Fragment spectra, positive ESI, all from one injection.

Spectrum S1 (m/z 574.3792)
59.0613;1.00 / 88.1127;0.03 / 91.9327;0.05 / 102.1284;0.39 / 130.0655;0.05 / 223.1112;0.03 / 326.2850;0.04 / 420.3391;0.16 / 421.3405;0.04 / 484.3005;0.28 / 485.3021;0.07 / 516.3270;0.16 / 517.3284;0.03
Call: By mass alone: 130.0655 C9H8N+, 102.1284 C6H16N+, 59.0613 C2H7N2+. Retention time: 339 s.

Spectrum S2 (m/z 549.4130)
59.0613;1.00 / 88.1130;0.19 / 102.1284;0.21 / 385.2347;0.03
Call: Best ion formula, uncertain: C28H57N2O8+. Another ion of the same compound would help confirm this. (p = 0.87). Retention time: 359 s.
Peaks:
  59.0613 C2H7N2+
  88.1130 C5H14N+
  102.1284 C6H16N+

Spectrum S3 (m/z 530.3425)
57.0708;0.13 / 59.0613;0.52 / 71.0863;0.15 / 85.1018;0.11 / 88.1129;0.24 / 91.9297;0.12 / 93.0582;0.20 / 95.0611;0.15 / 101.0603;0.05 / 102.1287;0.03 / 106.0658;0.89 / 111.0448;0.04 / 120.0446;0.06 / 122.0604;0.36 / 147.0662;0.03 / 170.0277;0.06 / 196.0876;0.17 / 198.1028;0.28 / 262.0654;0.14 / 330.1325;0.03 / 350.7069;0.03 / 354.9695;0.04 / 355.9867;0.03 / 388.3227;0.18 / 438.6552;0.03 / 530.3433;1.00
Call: By mass alone: 106.0658 C7H8N+, 95.0611 C5H7N2+, 88.1129 C5H14N+, 85.1018 C6H13+, 71.0863 C5H11+, 59.0613 C2H7N2+, 57.0708 C4H9+. Retention time: 370 s.

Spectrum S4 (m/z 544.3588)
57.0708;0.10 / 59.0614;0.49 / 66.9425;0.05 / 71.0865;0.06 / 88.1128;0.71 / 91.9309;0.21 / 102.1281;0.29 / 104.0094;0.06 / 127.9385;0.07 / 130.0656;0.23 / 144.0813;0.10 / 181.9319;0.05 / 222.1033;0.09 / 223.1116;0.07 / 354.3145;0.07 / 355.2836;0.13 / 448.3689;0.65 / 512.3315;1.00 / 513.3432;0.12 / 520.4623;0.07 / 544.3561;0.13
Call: By mass alone: 144.0813 C10H10N+, 130.0656 C9H8N+, 102.1281 C6H16N+, 88.1128 C5H14N+, 71.0865 C5H11+, 59.0614 C2H7N2+, 57.0708 C4H9+. Retention time: 426 s.

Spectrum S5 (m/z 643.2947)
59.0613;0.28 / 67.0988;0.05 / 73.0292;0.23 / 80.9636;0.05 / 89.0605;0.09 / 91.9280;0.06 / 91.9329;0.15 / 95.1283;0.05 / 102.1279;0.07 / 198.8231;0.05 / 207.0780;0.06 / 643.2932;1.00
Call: Best ion formula, uncertain: C33H50NaO7P2+. Another ion of the same compound would help confirm this. Retention time: 450 s.

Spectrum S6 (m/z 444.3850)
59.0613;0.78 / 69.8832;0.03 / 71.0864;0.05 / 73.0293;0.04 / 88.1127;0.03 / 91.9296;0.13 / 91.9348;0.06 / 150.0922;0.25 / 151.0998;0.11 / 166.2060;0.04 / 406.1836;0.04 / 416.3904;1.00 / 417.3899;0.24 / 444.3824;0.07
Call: Mass differences fit CO to 416.3904. By mass alone: 59.0613 C2H7N2+. Retention time: 454 s.

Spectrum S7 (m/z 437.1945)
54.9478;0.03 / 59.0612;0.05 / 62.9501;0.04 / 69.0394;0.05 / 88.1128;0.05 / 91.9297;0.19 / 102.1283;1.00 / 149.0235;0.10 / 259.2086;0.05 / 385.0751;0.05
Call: Tentative formulas, best first: C22H30KN4O3+ (score 0.63, explains 61%). The first would be C22H30N4O3 as [M+K]+. Under C22H30KN4O3+: assigned ions: 259.2086 C18H27O+, 102.1283 C6H16N+, 88.1128 C5H14N+, 59.0612 C2H7N2+. Retention time: 458 s.

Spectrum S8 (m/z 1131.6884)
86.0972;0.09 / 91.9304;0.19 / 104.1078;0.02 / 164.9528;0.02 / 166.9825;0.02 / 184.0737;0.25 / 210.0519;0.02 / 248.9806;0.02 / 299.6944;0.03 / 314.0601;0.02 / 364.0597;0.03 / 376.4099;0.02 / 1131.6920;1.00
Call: By mass alone: 104.1078 C5H14NO+, 86.0972 C5H12N+. Retention time: 517 s.

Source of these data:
Organism: Homo sapiens
MS platform: Q-Exactive
Preparation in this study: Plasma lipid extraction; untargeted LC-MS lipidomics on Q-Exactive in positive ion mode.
Material: plasma
Clinical group: early-stage lung cancer
Method: positive mode LC-MS, Q-Exactive
Data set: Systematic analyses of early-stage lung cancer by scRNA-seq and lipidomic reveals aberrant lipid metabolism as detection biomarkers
